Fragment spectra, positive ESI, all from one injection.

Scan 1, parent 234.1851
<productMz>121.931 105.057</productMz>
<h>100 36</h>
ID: Best ion formula, uncertain: C15H24NO+. A better scan would help confirm this. Much of the strong signal is not assigned to this ion. It comes off at 80.8 min. Energy setting: 35.

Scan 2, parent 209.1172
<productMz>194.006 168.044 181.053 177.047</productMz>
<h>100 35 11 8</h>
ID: Best ion formula, uncertain: C12H17O3+. Much of the strong signal is not assigned to this ion. It comes off at 80.1 min. Energy setting: 35.

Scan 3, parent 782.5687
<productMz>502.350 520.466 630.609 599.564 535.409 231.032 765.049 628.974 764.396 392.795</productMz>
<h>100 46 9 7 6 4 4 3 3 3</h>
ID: Probably PC 36:4, C44H80NO8P, as [M+H]+. It comes off at 80.9 min. Energy setting: 35.

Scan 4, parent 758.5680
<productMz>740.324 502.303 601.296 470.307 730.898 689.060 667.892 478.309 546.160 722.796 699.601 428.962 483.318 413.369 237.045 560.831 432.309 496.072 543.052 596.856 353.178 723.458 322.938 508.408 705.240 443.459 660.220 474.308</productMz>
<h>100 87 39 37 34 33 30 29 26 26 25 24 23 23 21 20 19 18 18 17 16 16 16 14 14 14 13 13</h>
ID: Best ion formula, uncertain: C42H81NO8P+. A better scan would help confirm this. Much of the strong signal is not assigned to this ion. It comes off at 80.3 min. Energy setting: 35.

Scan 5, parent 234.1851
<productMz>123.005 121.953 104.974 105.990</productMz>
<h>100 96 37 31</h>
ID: Best ion formula, uncertain: C15H24NO+. Much of the strong signal is not assigned to this ion. It comes off at 80.5 min. Energy setting: 35.

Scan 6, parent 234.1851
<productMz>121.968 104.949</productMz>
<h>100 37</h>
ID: Best ion formula, uncertain: C15H24NO+. A better scan would help confirm this. Much of the strong signal is not assigned to this ion. It comes off at 80.2 min. Energy setting: 35.

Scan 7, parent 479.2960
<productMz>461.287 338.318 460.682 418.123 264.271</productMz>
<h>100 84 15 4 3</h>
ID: Mass differences fit H2O to 461.287. Best ion formula, uncertain: C23H45NO7P+. What was isolated is the M+1 isotope of that ion. It comes off at 79.6 min. Energy setting: 35.

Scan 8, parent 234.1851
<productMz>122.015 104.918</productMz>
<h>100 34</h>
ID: Best ion formula, uncertain: C15H24NO+. A better scan would help confirm this. It comes off at 80.7 min. Energy setting: 35.

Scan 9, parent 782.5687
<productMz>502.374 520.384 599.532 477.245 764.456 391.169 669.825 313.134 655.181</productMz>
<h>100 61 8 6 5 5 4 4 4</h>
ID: Best ion formula, uncertain: C44H81NO8P+. It comes off at 81.3 min. Energy setting: 35.

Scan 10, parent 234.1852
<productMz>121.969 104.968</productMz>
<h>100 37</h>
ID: Best ion formula, uncertain: C15H24NO+. Much of the strong signal is not assigned to this ion. It comes off at 80.4 min. Energy setting: 35.

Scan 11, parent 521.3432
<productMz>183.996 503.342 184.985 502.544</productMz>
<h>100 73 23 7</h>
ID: Best ion formula, uncertain: C26H51NO7P+. What was isolated is the M+1 isotope of that ion. It comes off at 80.9 min. Energy setting: 35.

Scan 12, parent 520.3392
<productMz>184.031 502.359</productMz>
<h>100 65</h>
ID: Best ion formula, uncertain: C26H51NO7P+. A better scan would help confirm this. It comes off at 80.8 min. Energy setting: 35.

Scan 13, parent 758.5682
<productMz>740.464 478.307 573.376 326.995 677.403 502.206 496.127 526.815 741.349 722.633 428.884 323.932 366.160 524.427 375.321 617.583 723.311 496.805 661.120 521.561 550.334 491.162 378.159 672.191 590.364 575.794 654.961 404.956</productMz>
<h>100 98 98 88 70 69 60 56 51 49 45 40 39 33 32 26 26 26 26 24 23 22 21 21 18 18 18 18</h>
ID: Best ion formula, uncertain: C42H81NO8P+. A better scan would help confirm this. Much of the strong signal is not assigned to this ion. It comes off at 79.8 min. Energy setting: 35.

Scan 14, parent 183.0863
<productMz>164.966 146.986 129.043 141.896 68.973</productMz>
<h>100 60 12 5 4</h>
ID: Best ion formula, uncertain: C6H15O6+. Much of the strong signal is not assigned to this ion. It comes off at 80.0 min. Energy setting: 35.

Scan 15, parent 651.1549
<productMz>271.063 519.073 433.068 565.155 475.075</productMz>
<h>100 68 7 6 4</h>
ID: Ion formula C29H31O17+; adduct and structure open. A better scan would help confirm this. It comes off at 80.2 min. Energy setting: 35.

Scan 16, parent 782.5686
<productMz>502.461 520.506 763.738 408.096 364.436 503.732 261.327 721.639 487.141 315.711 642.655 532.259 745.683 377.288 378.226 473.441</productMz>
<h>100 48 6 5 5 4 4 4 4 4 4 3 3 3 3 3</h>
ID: Tentatively the lipid PC 36:4 (C44H80NO8P, [M+H]+). It comes off at 80.0 min. Energy setting: 35.

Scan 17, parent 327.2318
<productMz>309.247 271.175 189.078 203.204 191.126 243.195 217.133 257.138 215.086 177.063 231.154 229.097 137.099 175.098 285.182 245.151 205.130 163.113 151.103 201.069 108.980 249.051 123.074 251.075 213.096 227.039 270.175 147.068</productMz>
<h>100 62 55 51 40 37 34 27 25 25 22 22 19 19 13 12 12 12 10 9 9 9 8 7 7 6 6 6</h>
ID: Best ion formula, uncertain: C22H31O2+. A better scan would help confirm this. Much of the strong signal is not assigned to this ion. It comes off at 81.3 min. Energy setting: 35.

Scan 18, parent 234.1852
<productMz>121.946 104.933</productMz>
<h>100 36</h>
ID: Best ion formula, uncertain: C15H24NO+. A better scan would help confirm this. Much of the strong signal is not assigned to this ion. It comes off at 80.3 min. Energy setting: 35.

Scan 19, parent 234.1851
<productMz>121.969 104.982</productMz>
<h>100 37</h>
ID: Best ion formula, uncertain: C15H24NO+. Much of the strong signal is not assigned to this ion. It comes off at 80.8 min. Energy setting: 35.

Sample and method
Listed for the study as a whole: Petroselinum crispum, blank sample
MS platform: LTQ-FT (Thermo Fisher Scientific)
Run details: organism: Petroselinum crispum; treatment: greenhouse grown, 34S labeled; cultivar: Paramount
Title: LC-MS analysis of parsley
Accession: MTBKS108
